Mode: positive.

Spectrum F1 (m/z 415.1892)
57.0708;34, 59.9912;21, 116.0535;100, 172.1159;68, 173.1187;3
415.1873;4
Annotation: C18H36N2NaOS3+; most likely C18H36N2OS3 as [M+Na]+. No structure assigned. This ion alone may not settle the call. It comes off at 2192 s.
Assigned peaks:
  m/z 57.0708 C4H9+
  m/z 59.9912 CH2NS+
  m/z 116.0535 C5H10NS+
  m/z 172.1159 C9H18NS+
  m/z 415.1873 precursor

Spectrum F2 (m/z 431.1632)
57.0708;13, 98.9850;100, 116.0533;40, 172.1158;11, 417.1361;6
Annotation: Best ion formula, uncertain: C18H36KN2OS3+. This ion alone may not settle the call. Much of the strong signal is not assigned to this ion. It comes off at 2195 s.

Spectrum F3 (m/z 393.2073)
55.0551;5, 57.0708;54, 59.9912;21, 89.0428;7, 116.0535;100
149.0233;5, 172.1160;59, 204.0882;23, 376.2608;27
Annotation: C18H37N2OS3+; most likely C18H36N2OS3 as [M+H]+. No structure assigned. It comes off at 2198 s.
Assigned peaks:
  m/z 55.0551 C4H7+
  m/z 57.0708 C4H9+
  m/z 59.9912 CH2NS+
  m/z 89.0428 C4H9S+
  m/z 116.0535 C5H10NS+
  m/z 172.1160 C9H18NS+
  m/z 204.0882 C9H18NS2+
Candidates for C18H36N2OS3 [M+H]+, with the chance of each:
  0.16 CCCCN(CCCC)C(=O)SSC(=S)N(CCCC)CCCC (in silico)
  0.03 CCCCN(CCCC)C(=S)S(=O)C(=S)N(CCCC)CCCC (in silico)
  0.81 not listed

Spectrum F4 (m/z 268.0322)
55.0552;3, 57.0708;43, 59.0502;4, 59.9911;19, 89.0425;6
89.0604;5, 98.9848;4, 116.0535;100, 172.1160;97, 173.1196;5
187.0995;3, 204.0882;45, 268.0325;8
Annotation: By mass alone: 89.0604 C4H9O2+, 57.0708 C4H9+. Formula: undetermined. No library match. It comes off at 2205 s.

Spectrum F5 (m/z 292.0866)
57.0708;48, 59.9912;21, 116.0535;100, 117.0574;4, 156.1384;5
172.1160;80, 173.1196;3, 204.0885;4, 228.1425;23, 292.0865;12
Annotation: Mass differences fit C6H8O6 to 116.0535. By mass alone: 57.0708 C4H9+. Formula candidates: C11H18NO6S+ (70% of fragment height). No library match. It comes off at 2217 s.

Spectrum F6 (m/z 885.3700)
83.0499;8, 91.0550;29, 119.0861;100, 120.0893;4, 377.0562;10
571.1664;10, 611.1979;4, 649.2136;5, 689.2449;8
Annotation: [M+H]+ of C53H58O8P2; a weak lead is CC(C)(c1ccccc1)c1ccc(OP2(=O)OCC3(CO2)COP(=O)(Oc2ccc(C(C)(C)c4ccccc4)cc2C(C)(C)c2ccccc2)OC3)c(C(C)(C)c2ccccc2)c1 or something close to it. It comes off at 2223 s.
Assigned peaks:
  m/z 83.0499 C5H7O+
  m/z 91.0550 C7H7+
  m/z 119.0861 C9H11+
  m/z 377.0562 C14H19O8P2+
  m/z 571.1664 C29H33O8P2+
  m/z 649.2136 C35H39O8P2+
  m/z 689.2449 C38H43O8P2+
Candidates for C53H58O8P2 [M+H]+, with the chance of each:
  0.35 CC(C)(c1ccccc1)c1ccc(OP2(=O)OCC3(CO2)COP(=O)(Oc2ccc(C(C)(C)c4ccccc4)cc2C(C)(C)c2ccccc2)OC3)c(C(C)(C)c2ccccc2)c1
  0.65 not listed

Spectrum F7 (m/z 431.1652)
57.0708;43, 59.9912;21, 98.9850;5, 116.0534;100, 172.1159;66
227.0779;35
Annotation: By mass alone: 57.0708 C4H9+. Formula candidates: C22H27N2O5S+ (82% of fragment height). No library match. It comes off at 2238 s.

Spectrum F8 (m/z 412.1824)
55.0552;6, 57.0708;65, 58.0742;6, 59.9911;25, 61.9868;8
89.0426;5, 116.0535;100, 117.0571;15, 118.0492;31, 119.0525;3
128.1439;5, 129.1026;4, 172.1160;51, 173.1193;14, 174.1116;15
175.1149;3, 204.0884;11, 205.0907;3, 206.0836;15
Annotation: By mass alone: 57.0708 C4H9+, 55.0552 C4H7+. Formula: undetermined. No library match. It comes off at 2247 s.

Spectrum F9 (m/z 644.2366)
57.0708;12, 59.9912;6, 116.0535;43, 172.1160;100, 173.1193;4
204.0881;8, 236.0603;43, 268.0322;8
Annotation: By mass alone: 57.0708 C4H9+. Formula candidates: C33H42NO8S2+ (95% of fragment height). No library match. It comes off at 2260 s.

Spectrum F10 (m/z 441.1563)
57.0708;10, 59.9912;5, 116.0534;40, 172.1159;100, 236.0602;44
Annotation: By mass alone: 57.0708 C4H9+. Formula: undetermined. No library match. It comes off at 2269 s.

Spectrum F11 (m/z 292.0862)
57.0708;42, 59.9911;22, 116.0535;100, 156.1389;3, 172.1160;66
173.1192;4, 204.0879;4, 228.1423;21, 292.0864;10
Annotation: Mass differences fit C6H8O6 to 116.0535. By mass alone: 57.0708 C4H9+. Formula candidates: C11H18NO6S+ (80% of fragment height). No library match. It comes off at 2269 s.

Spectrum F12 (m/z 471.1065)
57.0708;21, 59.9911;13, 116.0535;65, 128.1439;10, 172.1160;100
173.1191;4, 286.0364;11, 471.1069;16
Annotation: Reads as aluminium adduct ion (AlC17H25O12Na+). It comes off at 2495 s.

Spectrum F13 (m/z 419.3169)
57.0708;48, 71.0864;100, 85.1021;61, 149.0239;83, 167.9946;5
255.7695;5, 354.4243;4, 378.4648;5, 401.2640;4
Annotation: C26H43O4+; most likely C26H42O4 as [M+H]+. No structure assigned. It comes off at 2528 s.
Assigned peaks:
  m/z 57.0708 C4H9+
  m/z 71.0864 C5H11+
  m/z 85.1021 C6H13+
  m/z 149.0239 C8H5O3+
Candidates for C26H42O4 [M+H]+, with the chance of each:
  0.30 Diisononyl phthalate, CC(C)CCCCCCOC(=O)c1ccccc1C(=O)OCCCCCCC(C)C
  0.05 Bis(3,5,5-trimethylhexyl) phthalate, CC(CCOC(=O)c1ccccc1C(=O)OCCC(C)CC(C)(C)C)CC(C)(C)C
  0.03 bis(2,4-dimethylheptyl) benzene-1,2-dicarboxylate, CCCC(C)CC(C)COC(=O)c1ccccc1C(=O)OCC(C)CC(C)CCC
  0.62 not listed

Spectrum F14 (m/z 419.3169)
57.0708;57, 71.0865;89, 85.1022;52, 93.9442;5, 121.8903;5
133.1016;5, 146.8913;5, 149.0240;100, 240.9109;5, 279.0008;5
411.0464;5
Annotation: C26H43O4+; most likely C26H42O4 as [M+H]+. No structure assigned. It comes off at 2571 s.
Assigned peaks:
  m/z 57.0708 C4H9+
  m/z 71.0865 C5H11+
  m/z 85.1022 C6H13+
  m/z 133.1016 C10H13+
  m/z 149.0240 C8H5O3+
Candidates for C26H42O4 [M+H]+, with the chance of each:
  0.30 Diisononyl phthalate, CC(C)CCCCCCOC(=O)c1ccccc1C(=O)OCCCCCCC(C)C
  0.05 Bis(3,5,5-trimethylhexyl) phthalate, CC(CCOC(=O)c1ccccc1C(=O)OCCC(C)CC(C)(C)C)CC(C)(C)C
  0.03 bis(2,4-dimethylheptyl) benzene-1,2-dicarboxylate, CCCC(C)CC(C)COC(=O)c1ccccc1C(=O)OCC(C)CC(C)CCC
  0.62 not listed

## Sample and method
Source given for the study: environmental samples
Study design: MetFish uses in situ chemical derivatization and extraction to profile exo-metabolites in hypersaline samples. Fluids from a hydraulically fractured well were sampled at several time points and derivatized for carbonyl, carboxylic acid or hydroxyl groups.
Method: hydroxyl derivatization
Project: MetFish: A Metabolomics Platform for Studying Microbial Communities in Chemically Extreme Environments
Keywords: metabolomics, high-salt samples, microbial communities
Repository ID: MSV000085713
